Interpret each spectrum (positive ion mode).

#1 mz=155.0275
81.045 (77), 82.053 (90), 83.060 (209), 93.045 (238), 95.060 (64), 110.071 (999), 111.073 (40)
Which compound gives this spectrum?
By mass alone: 95.060 C5H7N2+, 93.045 C5H5N2+, 83.060 C4H7N2+, 81.045 C4H5N2+. RT 13 s.

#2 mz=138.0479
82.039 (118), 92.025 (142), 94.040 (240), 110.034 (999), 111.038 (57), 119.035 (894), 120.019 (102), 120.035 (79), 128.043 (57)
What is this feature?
Not annotated. RT 26 s.

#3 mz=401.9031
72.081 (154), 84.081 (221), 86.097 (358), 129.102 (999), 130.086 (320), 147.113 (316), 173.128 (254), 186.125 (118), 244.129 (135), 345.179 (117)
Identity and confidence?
By mass alone: 86.097 C5H12N+, 84.081 C5H10N+, 72.081 C4H10N+. Commonly read as 86.097 (leucine or isoleucine immonium), 84.081 (lysine or pipecolate immonium), though other structures fit. RT 177 s.

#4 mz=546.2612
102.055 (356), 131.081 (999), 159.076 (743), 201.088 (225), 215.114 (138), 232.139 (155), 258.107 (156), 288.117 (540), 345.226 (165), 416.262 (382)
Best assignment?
By mass alone: 159.076 C6H11N2O3+, 102.055 C4H8NO2+. RT 198 s.

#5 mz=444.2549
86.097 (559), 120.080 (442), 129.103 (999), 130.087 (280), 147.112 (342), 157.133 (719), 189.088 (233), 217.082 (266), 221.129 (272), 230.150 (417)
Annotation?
By mass alone: 147.112 C6H15N2O2+, 130.087 C6H12NO2+, 129.103 C6H13N2O+, 120.080 C8H10N+, 86.097 C5H12N+. Commonly read as 120.080 (phenylalanine immonium), 86.097 (leucine or isoleucine immonium), though other structures fit. RT 216 s.

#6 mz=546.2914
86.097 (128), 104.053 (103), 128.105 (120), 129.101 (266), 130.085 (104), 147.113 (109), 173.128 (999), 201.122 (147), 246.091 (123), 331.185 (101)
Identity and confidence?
By mass alone: 86.097 C5H12N+. RT 224 s.

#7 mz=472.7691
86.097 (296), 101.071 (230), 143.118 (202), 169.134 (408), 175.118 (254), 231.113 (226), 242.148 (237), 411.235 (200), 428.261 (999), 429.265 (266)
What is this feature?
By mass alone: 169.134 C9H17N2O+, 143.118 C7H15N2O+, 101.071 C4H9N2O+, 86.097 C5H12N+. Commonly read as 86.097 (leucine or isoleucine immonium), though other structures fit. RT 233 s.

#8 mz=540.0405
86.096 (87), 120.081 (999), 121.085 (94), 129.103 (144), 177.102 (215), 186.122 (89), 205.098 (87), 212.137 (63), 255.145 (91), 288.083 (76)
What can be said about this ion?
By mass alone: 129.103 C6H13N2O+, 120.081 C8H10N+, 86.096 C5H12N+. Commonly read as 120.081 (phenylalanine immonium), though other structures fit. RT 243 s.

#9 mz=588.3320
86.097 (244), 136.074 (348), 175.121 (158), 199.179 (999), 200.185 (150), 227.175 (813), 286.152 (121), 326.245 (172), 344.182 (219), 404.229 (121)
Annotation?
By mass alone: 86.097 C5H12N+. Commonly read as 86.097 (leucine or isoleucine immonium), though other structures fit. RT 251 s.

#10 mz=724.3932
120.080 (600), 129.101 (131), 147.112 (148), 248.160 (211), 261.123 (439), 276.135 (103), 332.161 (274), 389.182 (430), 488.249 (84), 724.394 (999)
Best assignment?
By mass alone: 147.112 C6H15N2O2+, 120.080 C8H10N+. Commonly read as 120.080 (phenylalanine immonium), though other structures fit. RT 252 s.

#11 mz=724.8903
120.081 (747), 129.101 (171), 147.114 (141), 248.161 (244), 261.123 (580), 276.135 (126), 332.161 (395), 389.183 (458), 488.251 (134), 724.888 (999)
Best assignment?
By mass alone: 120.081 C8H10N+. Commonly read as 120.081 (phenylalanine immonium), though other structures fit. RT 254 s.

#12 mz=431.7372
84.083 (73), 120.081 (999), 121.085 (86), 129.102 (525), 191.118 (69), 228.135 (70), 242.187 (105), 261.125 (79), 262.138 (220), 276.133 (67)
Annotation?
By mass alone: 120.081 C8H10N+. Commonly read as 120.081 (phenylalanine immonium), though other structures fit. RT 254 s.

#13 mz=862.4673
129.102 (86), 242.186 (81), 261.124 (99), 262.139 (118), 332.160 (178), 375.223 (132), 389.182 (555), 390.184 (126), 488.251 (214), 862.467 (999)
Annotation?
Best ion formula, uncertain: C38H72NO20+. Another ion of the same compound would help confirm this. RT 255 s.
Peak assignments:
- 332.160: C19H24O5+•
- 862.467: C38H72NO20+ (precursor)

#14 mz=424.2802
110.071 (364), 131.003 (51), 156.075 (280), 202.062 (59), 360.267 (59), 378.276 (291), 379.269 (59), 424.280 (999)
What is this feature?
Ion C22H38N3O5+, likely [M+H]+ of C22H37N3O5; structure open. Class: Carboxylic acids and derivatives. RT 267 s.
Possible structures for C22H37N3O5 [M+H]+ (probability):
- O=C(O)CCCCCCCCCCCCCCC(=O)NC(Cc1cnc[nH]1)C(=O)O (in silico): 0.20
- none of these: 0.80
Peak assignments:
- 110.071: C5H8N3+
- 202.062: C10H8N3O2+
- 378.276: C21H36N3O3+ loss of CH2O2
- 424.280: C22H38N3O5+ (precursor)

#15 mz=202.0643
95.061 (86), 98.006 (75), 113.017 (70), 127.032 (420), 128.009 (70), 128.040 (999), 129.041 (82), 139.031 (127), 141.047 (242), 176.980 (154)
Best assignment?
Tentatively Ovothiol A, Cn1cnc(S)c1CC(N)C(=O)O (C7H11N3O2S, [M+H]+). Class: Carboxylic acids and derivatives. RT 269 s.
Possible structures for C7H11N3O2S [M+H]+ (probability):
- Ovothiol A, Cn1cnc(S)c1CC(N)C(=O)O: 0.56
- Cn1cnc(CC(N)C(=O)O)c1S: 0.06
- none of these: 0.38
Peak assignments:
- 95.061: C5H7N2+ loss of C2H5NO2S
- 98.006: C4H4NS+ loss of C3H8N2O2
- 113.017: C4H5N2S+ loss of C3H7NO2
- 127.032: C5H7N2S+ loss of C2H5NO2
- 141.047: C6H9N2S+ loss of CH3NO2

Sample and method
Source given for the study: food metagenome
Acquired on: maXis
Preparation in this study: Food samples extracted following Global FoodOmics protocol; analysed by untargeted LC-MS/MS on a maXis qTOF instrument; injection volume and dilution vary.
Material: silversides 12
Method: dilution 5x
Project: GFOP - subsets - Qemistree
